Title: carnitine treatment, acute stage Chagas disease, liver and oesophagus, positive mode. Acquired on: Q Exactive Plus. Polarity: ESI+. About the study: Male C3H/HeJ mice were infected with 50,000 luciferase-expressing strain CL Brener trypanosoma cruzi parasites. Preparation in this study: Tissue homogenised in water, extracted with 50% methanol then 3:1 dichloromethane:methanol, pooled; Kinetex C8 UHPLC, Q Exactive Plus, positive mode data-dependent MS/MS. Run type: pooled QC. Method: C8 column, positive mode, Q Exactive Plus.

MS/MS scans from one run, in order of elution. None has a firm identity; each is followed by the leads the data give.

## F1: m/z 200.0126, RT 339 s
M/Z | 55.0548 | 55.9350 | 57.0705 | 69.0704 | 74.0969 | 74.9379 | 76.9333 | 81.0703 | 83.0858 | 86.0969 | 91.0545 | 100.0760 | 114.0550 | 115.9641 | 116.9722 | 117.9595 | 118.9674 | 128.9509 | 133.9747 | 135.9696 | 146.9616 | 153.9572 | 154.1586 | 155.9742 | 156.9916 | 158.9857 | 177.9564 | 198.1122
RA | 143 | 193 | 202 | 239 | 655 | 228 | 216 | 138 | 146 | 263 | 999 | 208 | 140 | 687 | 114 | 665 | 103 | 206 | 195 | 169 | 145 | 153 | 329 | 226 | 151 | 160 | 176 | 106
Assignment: Likely inorganic or metal-containing ion. This scan alone may not settle the call.

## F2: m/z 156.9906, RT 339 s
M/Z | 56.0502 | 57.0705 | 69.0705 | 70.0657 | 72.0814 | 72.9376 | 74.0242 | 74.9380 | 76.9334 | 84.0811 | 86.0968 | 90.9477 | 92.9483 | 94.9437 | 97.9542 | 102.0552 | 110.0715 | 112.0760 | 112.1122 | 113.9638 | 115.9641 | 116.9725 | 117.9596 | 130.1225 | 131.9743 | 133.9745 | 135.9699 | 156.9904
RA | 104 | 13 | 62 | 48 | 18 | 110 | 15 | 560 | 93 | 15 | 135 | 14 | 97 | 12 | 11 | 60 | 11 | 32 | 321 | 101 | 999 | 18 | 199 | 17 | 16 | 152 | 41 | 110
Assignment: Likely inorganic or metal-containing ion. This scan alone may not settle the call.

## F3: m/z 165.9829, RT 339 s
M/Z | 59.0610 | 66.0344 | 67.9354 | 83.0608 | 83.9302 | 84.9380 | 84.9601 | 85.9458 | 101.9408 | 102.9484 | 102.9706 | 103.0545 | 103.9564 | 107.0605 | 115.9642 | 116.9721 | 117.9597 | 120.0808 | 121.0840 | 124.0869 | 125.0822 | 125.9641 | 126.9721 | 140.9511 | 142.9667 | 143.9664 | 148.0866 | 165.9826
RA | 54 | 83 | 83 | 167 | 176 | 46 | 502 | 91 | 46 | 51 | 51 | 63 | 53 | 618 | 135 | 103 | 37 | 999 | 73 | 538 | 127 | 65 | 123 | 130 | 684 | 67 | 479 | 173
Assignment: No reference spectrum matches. No confident formula.

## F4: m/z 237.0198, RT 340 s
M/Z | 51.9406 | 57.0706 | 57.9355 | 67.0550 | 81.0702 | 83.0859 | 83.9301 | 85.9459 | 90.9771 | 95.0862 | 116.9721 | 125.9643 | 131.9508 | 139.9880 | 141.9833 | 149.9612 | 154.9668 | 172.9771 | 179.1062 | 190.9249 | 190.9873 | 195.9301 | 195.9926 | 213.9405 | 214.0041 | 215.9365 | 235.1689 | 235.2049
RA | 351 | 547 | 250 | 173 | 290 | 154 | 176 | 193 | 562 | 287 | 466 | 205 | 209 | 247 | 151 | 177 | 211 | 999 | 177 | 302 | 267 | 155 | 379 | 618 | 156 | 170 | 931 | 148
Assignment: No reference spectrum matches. No confident formula. Low-mass fragments fit 57.0706 C4H9+.

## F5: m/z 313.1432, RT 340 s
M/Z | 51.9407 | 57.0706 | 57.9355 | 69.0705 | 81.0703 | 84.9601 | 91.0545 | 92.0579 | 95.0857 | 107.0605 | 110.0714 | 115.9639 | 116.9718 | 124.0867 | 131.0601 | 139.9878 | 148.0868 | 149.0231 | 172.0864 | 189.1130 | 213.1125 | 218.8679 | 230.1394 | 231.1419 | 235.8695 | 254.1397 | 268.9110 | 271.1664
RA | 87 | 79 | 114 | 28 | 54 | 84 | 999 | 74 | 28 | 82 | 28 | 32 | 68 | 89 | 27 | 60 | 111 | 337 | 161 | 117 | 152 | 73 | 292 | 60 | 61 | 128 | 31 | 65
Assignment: [M+H]+ of C19H20O4; a weak lead is Benzyl butyl phthalate, CCCCOC(=O)c1ccccc1C(=O)OCc1ccccc1 or something close to it. Likely class: Benzene and substituted derivatives.
Candidates for C19H20O4 [M+H]+, with the chance of each: Benzyl butyl phthalate, CCCCOC(=O)c1ccccc1C(=O)OCc1ccccc1, p=58%; other, p=42%
Peak assignments: m/z 57.0706 C4H9+; m/z 81.0703 C6H9+; m/z 91.0545 C7H7+; m/z 149.0231 C8H5O3+; m/z 213.1125 C11H17O4+

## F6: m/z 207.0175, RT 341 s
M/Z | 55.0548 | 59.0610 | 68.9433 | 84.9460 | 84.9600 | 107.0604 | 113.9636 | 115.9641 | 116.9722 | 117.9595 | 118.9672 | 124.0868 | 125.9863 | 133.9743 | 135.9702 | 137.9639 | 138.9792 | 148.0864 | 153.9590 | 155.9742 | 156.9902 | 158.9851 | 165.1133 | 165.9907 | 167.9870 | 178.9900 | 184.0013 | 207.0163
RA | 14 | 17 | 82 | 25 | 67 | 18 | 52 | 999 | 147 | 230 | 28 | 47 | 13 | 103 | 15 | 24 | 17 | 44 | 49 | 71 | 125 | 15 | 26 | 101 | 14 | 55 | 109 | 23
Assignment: Likely inorganic or metal-containing ion.

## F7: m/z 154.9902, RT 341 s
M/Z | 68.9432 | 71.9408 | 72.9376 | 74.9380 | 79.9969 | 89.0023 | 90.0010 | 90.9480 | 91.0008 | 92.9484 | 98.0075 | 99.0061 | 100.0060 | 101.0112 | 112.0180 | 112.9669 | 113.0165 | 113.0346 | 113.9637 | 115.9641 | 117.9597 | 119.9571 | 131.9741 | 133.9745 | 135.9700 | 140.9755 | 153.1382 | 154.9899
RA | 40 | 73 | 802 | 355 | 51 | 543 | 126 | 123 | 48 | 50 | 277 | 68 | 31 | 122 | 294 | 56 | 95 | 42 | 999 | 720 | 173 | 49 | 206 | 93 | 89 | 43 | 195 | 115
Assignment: Likely inorganic or metal-containing ion. This scan alone may not settle the call.

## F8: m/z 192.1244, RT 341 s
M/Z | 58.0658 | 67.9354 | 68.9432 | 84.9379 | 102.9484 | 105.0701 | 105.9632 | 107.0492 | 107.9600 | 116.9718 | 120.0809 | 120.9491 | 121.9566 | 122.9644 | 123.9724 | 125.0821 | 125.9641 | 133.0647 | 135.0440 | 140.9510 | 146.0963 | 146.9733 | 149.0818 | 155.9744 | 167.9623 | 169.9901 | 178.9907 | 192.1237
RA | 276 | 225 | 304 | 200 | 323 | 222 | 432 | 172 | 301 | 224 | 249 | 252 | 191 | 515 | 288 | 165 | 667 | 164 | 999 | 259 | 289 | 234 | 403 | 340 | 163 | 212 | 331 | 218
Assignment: Best ion formula, uncertain: C9H14N5+. This spectrum alone may not be enough to confirm it. Much of the strong signal is not assigned to this ion.

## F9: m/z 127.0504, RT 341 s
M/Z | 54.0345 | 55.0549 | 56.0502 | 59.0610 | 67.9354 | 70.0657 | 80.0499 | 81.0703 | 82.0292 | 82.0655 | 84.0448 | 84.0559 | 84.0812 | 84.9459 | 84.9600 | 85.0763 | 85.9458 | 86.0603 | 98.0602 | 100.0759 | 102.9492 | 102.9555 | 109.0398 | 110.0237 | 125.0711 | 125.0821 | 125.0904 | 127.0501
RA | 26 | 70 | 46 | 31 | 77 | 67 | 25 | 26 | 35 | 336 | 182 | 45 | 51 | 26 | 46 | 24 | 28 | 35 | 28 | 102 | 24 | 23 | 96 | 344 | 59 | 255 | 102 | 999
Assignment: Ion C5H7N2O2+, likely [M+H]+ of C5H6N2O2; structure open.

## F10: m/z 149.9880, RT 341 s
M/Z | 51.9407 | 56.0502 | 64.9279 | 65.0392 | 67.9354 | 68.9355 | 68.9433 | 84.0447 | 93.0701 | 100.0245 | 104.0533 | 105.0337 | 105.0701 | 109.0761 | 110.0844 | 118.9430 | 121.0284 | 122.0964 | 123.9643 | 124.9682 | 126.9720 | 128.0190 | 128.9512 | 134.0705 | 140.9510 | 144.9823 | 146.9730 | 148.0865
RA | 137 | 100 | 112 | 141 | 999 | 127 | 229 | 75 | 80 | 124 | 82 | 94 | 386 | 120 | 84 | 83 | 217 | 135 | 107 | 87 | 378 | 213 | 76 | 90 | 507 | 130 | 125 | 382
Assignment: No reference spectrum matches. No confident formula.

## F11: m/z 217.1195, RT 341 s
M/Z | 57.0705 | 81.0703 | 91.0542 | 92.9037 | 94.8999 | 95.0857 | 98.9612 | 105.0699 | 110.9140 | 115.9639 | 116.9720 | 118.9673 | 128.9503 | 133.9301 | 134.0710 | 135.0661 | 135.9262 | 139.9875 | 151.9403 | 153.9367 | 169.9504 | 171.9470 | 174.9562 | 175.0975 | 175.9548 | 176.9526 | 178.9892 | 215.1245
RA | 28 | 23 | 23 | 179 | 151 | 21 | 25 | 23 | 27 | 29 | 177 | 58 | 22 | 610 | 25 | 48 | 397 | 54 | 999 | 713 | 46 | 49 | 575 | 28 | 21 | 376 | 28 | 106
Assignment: Best ion formula, uncertain: C10H13N6+. This spectrum alone may not be enough to confirm it. Much of the strong signal is not assigned to this ion.

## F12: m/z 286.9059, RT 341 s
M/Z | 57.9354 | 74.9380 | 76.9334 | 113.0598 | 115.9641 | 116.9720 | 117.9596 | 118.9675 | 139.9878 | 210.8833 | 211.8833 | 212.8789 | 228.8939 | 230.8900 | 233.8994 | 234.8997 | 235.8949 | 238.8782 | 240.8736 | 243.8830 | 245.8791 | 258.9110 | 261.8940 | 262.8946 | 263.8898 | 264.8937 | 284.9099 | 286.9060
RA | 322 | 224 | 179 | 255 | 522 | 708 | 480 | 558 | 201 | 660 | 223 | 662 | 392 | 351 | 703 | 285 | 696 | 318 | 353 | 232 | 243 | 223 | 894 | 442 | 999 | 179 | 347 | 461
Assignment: Likely inorganic or metal-containing ion.

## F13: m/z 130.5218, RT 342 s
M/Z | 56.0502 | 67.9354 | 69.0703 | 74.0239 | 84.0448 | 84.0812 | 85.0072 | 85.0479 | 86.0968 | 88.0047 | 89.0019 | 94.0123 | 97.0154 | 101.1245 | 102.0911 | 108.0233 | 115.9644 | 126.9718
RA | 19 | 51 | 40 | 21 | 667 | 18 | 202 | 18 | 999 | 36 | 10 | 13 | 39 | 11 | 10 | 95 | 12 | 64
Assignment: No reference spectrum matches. No confident formula.

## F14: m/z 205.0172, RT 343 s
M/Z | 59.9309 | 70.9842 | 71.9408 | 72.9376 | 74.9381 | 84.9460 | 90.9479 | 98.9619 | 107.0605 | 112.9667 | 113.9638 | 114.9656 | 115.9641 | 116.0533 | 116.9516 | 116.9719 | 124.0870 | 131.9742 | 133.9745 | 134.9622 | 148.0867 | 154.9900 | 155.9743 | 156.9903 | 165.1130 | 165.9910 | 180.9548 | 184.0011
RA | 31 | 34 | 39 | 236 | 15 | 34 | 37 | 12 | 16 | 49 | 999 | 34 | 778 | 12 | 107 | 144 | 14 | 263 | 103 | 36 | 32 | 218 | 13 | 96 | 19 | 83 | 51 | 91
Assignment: Likely inorganic or metal-containing ion.

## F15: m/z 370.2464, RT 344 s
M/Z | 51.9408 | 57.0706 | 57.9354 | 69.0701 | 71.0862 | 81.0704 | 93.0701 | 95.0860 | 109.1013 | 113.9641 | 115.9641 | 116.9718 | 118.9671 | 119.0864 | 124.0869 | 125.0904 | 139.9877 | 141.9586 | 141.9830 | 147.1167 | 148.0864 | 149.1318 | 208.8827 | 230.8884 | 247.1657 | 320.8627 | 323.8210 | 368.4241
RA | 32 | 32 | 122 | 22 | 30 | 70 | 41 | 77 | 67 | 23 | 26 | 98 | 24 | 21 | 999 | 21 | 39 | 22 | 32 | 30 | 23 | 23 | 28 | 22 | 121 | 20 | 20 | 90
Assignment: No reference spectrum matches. No confident formula. Low-mass fragments fit 124.0869 C6H10N3+, 109.1013 C8H13+, 95.0860 C7H11+, 81.0704 C6H9+.

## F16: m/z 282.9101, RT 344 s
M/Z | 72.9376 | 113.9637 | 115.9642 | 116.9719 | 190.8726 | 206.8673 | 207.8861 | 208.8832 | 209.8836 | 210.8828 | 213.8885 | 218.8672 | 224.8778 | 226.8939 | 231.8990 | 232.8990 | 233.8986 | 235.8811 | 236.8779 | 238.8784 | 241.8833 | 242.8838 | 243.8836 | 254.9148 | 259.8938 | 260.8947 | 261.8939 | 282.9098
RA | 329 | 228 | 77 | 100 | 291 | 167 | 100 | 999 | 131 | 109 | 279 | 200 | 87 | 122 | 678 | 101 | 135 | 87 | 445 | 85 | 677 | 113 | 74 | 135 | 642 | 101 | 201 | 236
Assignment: Likely inorganic or metal-containing ion.

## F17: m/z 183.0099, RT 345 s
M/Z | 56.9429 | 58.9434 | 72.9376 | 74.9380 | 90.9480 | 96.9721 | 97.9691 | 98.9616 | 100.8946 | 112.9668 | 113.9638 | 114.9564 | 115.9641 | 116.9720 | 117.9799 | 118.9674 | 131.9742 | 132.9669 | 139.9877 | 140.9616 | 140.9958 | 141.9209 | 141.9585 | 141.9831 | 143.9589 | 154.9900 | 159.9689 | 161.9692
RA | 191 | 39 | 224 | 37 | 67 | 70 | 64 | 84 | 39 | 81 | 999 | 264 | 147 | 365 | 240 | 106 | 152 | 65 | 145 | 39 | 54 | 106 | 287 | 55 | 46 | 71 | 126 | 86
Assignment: Likely inorganic or metal-containing ion.

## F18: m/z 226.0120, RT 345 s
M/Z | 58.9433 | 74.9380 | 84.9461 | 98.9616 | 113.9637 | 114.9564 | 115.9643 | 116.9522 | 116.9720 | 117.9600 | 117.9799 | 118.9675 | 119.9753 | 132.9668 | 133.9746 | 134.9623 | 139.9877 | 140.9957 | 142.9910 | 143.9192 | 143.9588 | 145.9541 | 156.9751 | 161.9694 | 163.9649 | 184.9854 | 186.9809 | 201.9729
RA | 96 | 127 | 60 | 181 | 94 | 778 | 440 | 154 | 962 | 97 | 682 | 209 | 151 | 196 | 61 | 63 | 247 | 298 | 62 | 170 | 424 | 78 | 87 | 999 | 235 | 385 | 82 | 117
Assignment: Likely inorganic or metal-containing ion.

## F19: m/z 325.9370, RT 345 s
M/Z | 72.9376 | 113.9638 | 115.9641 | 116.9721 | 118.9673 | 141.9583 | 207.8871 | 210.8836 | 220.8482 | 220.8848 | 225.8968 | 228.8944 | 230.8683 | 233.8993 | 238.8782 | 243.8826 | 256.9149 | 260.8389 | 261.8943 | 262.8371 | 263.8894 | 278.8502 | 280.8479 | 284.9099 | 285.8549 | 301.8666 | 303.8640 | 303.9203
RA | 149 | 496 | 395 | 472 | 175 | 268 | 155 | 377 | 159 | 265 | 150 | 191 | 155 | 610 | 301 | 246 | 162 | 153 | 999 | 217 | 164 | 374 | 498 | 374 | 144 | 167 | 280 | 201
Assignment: Likely inorganic or metal-containing ion.
